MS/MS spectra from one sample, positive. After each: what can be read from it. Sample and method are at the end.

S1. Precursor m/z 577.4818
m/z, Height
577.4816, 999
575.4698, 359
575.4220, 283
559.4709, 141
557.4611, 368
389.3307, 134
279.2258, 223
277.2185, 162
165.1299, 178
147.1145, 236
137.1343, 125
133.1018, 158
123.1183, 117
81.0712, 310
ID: The ion is C36H65O5+. A better scan would help confirm this. Elutes at 664 s.

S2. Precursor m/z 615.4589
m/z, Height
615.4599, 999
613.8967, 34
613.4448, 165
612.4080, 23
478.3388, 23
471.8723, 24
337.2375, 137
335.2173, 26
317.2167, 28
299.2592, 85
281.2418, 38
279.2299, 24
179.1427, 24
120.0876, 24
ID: Ion formula probably C36H64NaO6+. Elutes at 665 s.

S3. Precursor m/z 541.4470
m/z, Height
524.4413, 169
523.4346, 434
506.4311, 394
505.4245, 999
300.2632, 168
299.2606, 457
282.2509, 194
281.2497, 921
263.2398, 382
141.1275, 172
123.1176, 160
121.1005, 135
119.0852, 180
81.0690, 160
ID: Ion formula probably C32H61O6+. A better scan would help confirm this. Elutes at 668 s.

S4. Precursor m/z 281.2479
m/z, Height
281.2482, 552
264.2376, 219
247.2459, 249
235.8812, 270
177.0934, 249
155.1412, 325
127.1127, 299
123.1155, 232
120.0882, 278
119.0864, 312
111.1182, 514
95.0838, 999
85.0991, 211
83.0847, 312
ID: Ion formula probably C18H33O2+. Some main peaks are unassigned, so the spectrum may be mixed. Elutes at 669 s.

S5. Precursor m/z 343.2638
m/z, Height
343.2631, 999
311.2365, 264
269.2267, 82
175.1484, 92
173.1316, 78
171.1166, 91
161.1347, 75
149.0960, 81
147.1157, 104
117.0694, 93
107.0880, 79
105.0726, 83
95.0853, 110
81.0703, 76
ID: Ion formula probably C23H35O2+. Elutes at 670 s.
Annotated peaks: 81.0703 = C6H9+; 95.0853 = C7H11+; 117.0694 = C9H9+; 149.0960 = C10H13O+; 171.1166 = C13H15+; 173.1316 = C13H17+; 175.1484 = C13H19+; 269.2267 = C20H29+ (C3H6O2 lost); 311.2365 = C22H31O+ (CH4O lost); 343.2631 = precursor

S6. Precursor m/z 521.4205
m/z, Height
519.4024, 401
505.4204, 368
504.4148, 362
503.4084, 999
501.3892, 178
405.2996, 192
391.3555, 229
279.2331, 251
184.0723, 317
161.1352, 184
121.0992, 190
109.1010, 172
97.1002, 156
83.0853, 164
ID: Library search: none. No confident formula. Low-mass fragments fit 109.1010 C8H13+, 83.0853 C6H11+. Elutes at 670 s.

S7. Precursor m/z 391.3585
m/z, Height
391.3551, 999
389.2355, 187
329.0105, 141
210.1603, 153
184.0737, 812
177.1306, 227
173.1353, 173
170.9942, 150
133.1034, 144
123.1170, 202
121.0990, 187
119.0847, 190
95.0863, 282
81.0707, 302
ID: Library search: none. No confident formula. Low-mass fragments fit 123.1170 C9H15+. Elutes at 670 s.

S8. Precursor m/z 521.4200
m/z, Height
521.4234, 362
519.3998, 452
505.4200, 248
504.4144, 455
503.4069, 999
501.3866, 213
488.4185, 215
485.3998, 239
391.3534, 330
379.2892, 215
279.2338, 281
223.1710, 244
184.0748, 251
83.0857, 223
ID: Ion formula probably C32H57O5+. A better scan would help confirm this. Elutes at 671 s.

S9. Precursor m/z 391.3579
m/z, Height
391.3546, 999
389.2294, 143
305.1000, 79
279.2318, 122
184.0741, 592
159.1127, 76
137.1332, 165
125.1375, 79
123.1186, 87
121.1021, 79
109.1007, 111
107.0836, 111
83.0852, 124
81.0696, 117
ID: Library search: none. No confident formula. Low-mass fragments fit 159.1127 C7H15N2O2+, 137.1332 C10H17+, 109.1007 C8H13+, 83.0852 C6H11+, 81.0696 C6H9+. Elutes at 671 s.

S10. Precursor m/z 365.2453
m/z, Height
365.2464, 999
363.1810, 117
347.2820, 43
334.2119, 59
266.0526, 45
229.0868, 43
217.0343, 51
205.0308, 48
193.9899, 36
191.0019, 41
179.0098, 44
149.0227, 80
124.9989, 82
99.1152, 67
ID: The ion is C23H34NaO2+. This ion alone may not settle the call. Elutes at 671 s.

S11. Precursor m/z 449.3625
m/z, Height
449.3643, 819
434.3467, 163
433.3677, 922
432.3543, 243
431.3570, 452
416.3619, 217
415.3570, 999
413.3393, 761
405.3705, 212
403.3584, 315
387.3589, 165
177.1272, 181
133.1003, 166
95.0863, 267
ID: The ion is C28H49O4+. Elutes at 671 s.

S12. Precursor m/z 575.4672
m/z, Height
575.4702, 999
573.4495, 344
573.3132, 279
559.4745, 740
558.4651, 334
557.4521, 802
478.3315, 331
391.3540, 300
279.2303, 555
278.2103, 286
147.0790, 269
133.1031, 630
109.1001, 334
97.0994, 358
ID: Ion formula probably C36H63O5+. Elutes at 671 s.

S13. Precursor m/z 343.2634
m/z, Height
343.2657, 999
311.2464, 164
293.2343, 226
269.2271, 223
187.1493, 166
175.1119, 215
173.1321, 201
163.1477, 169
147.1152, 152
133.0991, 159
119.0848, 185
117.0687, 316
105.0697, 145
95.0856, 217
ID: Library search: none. No confident formula. Low-mass fragments fit 173.1321 C13H17+, 163.1477 C12H19+, 105.0697 C8H9+, 95.0856 C7H11+. Elutes at 672 s.

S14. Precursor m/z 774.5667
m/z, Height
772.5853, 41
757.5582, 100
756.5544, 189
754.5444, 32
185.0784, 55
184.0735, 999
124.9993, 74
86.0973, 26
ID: C42H81NO9P+; most likely C42H80NO9P as [M+H]+. No structure assigned. Likely class: Glycerophospholipids. Elutes at 672 s.
Annotated peaks: 124.9993 = C2H6O4P+; 184.0735 = C5H15NO4P+; 756.5544 = C42H79NO8P+ (H2O lost)

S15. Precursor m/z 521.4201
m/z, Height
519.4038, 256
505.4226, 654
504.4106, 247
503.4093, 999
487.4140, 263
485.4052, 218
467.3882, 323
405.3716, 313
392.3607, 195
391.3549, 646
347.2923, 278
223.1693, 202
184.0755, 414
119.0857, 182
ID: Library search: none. No confident formula. Neutral losses: H2O to 503.4093, 3 H2O to 467.3882. Low-mass fragments fit 119.0857 C9H11+. Elutes at 674 s.

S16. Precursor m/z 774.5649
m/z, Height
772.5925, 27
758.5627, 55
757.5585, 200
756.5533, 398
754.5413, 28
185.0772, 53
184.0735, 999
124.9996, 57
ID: C42H81NO9P+; most likely C42H80NO9P as [M+H]+. No structure assigned. Likely class: Glycerophospholipids. Elutes at 675 s.
Annotated peaks: 124.9996 = C2H6O4P+; 184.0735 = C5H15NO4P+; 756.5533 = C42H79NO8P+ (H2O lost)

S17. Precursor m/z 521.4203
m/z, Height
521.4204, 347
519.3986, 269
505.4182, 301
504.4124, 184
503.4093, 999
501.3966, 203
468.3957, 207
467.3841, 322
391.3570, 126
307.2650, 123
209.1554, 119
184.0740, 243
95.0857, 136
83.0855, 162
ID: Ion formula probably C32H57O5+. Elutes at 677 s.
Annotated peaks: 83.0855 = C6H11+; 95.0857 = C7H11+; 184.0740 = C9H12O4+•; 391.3570 = C26H47O2+; 468.3957 = C32H52O2+•; 503.4093 = C32H55O4+ (H2O lost); 521.4204 = precursor

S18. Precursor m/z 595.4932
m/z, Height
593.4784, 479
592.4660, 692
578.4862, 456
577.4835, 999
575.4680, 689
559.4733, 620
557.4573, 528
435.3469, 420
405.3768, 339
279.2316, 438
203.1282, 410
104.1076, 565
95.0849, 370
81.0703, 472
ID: The ion is C36H67O6+. Elutes at 677 s.

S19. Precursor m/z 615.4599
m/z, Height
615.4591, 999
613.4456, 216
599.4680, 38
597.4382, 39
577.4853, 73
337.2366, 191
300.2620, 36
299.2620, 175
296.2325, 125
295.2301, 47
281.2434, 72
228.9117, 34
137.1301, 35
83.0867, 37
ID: Ion formula probably C36H64NaO6+. A better scan would help confirm this. Elutes at 677 s.

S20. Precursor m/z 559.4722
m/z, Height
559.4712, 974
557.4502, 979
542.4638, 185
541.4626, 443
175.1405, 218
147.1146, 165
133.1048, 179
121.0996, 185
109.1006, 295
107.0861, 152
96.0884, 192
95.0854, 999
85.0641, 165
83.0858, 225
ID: The ion is C36H63O4+. Elutes at 678 s.

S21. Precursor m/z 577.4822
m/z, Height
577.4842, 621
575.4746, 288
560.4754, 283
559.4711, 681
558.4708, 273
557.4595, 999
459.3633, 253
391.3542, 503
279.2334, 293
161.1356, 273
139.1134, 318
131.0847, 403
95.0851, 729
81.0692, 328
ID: Ion formula probably C36H65O5+. Elutes at 679 s.

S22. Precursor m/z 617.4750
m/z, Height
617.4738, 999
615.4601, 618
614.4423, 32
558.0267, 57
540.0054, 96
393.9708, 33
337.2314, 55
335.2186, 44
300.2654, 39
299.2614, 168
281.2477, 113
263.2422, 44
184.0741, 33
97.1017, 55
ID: Ion formula probably C36H66NaO6+. A better scan would help confirm this. Elutes at 679 s.

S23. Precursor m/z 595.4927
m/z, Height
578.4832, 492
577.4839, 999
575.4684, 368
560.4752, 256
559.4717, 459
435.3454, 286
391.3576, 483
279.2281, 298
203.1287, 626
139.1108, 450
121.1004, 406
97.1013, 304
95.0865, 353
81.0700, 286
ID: Ion formula probably C36H67O6+. Elutes at 679 s.
Annotated peaks: 81.0700 = C6H9+; 95.0865 = C7H11+; 97.1013 = C7H13+; 121.1004 = C9H13+; 203.1287 = C10H19O4+; 391.3576 = C26H47O2+; 435.3454 = C27H47O4+; 559.4717 = C36H63O4+ (2 H2O lost); 577.4839 = C36H65O5+ (H2O lost)

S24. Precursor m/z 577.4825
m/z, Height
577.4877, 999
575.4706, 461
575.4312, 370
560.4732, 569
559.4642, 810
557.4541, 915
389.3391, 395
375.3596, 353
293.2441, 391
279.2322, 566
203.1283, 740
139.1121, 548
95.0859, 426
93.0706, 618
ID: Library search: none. No confident formula. Low-mass fragments fit 139.1121 C9H15O+, 95.0859 C7H11+. Elutes at 680 s.

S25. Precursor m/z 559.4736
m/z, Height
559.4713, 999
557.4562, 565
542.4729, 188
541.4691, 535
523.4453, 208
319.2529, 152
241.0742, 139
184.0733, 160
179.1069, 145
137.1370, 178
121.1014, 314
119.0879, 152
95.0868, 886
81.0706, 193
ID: The ion is C36H63O4+. A better scan would help confirm this. Elutes at 682 s.

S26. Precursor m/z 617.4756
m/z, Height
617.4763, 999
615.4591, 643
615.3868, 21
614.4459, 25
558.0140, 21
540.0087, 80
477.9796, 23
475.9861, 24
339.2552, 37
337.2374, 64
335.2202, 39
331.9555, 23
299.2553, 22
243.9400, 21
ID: Ion formula probably C36H66NaO6+. Elutes at 684 s.

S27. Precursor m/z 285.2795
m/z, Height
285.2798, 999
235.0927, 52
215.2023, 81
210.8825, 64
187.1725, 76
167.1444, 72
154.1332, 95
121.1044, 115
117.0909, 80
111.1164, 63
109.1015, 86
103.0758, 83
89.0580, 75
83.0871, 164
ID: The ion is C18H37O2+. A better scan would help confirm this. Elutes at 685 s.

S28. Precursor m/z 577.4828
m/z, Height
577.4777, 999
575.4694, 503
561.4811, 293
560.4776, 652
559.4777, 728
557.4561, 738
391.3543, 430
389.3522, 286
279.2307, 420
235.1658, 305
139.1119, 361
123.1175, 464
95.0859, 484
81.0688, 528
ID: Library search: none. No confident formula. Low-mass fragments fit 139.1119 C9H15O+, 123.1175 C9H15+, 95.0859 C7H11+. Elutes at 685 s.

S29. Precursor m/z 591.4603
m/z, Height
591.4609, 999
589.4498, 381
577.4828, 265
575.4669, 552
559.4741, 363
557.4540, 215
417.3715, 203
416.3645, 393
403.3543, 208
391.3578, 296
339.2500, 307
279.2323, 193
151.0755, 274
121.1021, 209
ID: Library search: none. No confident formula. Low-mass fragments fit 151.0755 C9H11O2+. Elutes at 685 s.

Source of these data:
Sample origin: Homo sapiens
Mass spectrometer: maXis 4G
Preparation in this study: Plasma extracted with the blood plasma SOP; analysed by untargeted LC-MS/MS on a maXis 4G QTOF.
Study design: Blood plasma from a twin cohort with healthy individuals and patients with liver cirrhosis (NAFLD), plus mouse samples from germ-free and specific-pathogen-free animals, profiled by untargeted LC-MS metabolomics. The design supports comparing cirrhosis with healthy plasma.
Clinical group: healthy
Material: blood plasma
Dataset: Nobel twin study blood plasma
MassIVE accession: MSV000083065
